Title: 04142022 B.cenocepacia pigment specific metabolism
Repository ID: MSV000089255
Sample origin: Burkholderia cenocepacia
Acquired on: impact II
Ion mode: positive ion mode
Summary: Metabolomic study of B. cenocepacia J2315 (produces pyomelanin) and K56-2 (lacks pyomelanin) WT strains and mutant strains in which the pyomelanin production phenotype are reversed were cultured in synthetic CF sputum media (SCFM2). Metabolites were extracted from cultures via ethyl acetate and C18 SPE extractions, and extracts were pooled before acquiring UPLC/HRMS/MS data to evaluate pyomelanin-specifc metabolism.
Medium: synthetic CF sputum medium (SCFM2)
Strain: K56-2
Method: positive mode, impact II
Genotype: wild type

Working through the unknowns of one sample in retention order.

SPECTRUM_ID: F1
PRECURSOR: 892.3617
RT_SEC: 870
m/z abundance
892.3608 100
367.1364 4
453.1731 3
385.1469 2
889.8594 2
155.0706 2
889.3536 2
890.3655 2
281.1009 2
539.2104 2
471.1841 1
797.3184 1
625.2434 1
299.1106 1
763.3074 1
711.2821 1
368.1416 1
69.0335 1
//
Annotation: By mass alone: 155.0706 C8H11O3+, 69.0335 C4H5O+. Formula: undetermined. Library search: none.

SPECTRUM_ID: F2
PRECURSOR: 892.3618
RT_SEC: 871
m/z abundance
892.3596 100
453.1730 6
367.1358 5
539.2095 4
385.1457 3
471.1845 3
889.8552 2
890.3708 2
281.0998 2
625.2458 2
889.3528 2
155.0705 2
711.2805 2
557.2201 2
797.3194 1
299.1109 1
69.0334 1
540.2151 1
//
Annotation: By mass alone: 155.0705 C8H11O3+, 69.0334 C4H5O+. Formula: undetermined. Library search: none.

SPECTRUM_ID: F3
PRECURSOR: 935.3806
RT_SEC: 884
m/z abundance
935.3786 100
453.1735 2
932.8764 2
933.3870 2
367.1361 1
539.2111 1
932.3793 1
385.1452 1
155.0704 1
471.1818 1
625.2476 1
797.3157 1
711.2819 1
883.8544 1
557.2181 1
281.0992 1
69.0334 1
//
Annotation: By mass alone: 155.0704 C8H11O3+, 69.0334 C4H5O+. Formula: undetermined. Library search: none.
